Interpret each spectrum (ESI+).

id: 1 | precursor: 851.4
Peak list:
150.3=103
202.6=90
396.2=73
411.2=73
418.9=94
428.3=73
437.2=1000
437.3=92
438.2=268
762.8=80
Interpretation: Ion formula probably C48H60NaO12+. This scan alone may not settle the call. Confidence 0.62. Elutes at 4.0 min.

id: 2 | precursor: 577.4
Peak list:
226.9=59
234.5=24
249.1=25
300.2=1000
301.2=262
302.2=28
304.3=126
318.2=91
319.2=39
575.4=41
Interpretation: Ion formula probably C34H54N2NaO4+. This ion alone may not settle the call. Confidence 0.63. Elutes at 8.0 min.

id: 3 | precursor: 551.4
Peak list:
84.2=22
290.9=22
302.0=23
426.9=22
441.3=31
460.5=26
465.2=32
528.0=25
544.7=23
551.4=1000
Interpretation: Ion formula probably C29H52NaO8+. This ion alone may not settle the call. Elutes at 6.5 min.

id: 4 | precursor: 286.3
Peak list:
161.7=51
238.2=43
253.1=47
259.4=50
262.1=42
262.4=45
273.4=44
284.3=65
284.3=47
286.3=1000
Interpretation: Ion formula probably C18H40NO+. This scan alone may not settle the call. Elutes at 7.0 min.

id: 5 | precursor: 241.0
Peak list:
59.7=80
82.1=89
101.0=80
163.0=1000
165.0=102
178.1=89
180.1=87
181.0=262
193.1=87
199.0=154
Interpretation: Likely inorganic or metal-containing ion. This scan alone may not settle the call. Confidence 0.58. Elutes at 2.7 min.

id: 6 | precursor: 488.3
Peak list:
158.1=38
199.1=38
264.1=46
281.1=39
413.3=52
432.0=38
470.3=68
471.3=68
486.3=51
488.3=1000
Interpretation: Ion formula probably C26H43NNaO6+. This scan alone may not settle the call. Elutes at 3.1 min.

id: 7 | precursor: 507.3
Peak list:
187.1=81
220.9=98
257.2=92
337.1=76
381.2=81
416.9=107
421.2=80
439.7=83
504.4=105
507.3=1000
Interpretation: Ion formula probably C29H47O7+. This scan alone may not settle the call. Elutes at 6.5 min.

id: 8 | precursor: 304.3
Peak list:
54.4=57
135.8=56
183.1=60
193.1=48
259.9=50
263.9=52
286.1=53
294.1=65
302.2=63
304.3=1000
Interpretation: Ion formula probably C18H35NNaO+. This ion alone may not settle the call. Elutes at 8.1 min.

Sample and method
Species: Cyanobacteria
Acquired on: maXis
Preparation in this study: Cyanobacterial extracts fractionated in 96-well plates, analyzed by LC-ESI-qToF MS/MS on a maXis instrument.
Method: LC-ESI-qToF MS/MS, maXis
Study: Cyanobacteria
MassIVE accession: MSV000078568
